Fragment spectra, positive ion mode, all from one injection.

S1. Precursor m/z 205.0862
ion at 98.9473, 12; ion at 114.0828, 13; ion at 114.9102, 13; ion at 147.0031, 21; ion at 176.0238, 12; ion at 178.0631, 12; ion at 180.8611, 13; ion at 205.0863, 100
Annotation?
Composition C12H13O3+; not identified further. This scan alone may not settle the call. Elutes at 33.3 min.

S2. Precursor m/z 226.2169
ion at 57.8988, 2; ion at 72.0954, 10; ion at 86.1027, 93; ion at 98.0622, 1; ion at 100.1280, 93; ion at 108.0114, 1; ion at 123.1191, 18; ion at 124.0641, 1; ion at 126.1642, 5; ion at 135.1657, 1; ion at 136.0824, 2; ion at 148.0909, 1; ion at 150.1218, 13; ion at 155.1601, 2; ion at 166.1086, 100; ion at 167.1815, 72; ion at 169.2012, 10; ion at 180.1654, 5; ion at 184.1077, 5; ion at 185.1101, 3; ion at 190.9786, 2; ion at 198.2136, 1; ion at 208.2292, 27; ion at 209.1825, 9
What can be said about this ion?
Tentative composition C14H28NO+. This scan alone may not settle the call. Much of the strong signal is not assigned to this ion. Elutes at 33.3 min.

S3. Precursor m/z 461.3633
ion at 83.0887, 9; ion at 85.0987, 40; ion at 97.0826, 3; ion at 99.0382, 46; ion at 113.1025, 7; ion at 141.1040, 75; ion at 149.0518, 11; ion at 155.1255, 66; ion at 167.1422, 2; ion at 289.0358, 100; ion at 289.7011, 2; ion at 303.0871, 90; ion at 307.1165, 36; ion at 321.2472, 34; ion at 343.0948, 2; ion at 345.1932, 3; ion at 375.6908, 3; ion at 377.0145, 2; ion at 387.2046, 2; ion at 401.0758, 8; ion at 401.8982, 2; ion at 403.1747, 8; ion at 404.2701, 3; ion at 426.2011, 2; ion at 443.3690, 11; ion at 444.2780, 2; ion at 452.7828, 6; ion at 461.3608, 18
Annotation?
Tentative composition C29H49O4+. Another ion of the same compound would help confirm this. Much of the strong signal is not assigned to this ion. Elutes at 33.3 min.

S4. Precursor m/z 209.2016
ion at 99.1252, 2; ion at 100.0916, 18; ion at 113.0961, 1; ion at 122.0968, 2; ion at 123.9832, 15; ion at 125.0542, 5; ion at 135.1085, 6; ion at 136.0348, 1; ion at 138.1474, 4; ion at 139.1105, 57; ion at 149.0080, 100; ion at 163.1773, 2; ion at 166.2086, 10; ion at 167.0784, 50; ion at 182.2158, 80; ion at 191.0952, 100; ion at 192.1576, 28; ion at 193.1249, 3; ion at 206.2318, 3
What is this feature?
Likely siloxane background ion. This scan alone may not settle the call. Elutes at 33.5 min.

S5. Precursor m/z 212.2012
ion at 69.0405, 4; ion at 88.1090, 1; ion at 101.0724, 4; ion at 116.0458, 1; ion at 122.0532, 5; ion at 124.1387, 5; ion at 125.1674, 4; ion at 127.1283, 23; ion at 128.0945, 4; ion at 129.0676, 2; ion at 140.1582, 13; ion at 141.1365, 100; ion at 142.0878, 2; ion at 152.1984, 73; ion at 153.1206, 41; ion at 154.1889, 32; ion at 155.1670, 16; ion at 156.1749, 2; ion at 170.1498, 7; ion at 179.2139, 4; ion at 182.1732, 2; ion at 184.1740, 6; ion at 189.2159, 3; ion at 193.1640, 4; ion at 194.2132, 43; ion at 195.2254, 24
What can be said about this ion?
Tentative composition C13H26NO+. This scan alone may not settle the call. Much of the strong signal is not assigned to this ion. Elutes at 33.6 min.

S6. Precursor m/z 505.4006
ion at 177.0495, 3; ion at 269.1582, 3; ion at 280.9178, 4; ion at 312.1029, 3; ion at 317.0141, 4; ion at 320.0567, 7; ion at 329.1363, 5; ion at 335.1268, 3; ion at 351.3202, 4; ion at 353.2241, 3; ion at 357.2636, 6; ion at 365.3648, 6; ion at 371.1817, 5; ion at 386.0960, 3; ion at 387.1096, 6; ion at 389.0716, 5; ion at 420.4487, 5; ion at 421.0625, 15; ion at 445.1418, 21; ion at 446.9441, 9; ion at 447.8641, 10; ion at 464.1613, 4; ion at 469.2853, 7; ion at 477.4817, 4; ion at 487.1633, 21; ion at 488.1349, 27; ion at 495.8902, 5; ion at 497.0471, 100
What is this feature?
Tentative composition C30H53N2O4+. This scan alone may not settle the call. Much of the strong signal is not assigned to this ion. Elutes at 33.9 min.

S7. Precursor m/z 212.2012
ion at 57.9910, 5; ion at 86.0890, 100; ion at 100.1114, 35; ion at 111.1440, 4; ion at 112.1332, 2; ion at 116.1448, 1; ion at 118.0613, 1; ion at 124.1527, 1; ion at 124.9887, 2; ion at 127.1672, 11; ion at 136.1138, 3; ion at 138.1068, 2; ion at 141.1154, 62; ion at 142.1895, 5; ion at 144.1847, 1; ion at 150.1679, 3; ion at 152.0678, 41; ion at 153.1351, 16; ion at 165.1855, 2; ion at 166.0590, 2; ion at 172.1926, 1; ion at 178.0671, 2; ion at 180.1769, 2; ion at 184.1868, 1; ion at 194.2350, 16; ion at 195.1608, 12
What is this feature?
Tentative composition C13H26NO+. This scan alone may not settle the call. Much of the strong signal is not assigned to this ion. Elutes at 34.0 min.

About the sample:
Instrument: LTQ Velos ETD
Preparation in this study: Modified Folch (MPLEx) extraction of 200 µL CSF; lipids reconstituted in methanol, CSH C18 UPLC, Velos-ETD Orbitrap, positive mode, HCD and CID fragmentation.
Run type: pooled QC
Method: lipidomics LC-MS/MS positive mode
Data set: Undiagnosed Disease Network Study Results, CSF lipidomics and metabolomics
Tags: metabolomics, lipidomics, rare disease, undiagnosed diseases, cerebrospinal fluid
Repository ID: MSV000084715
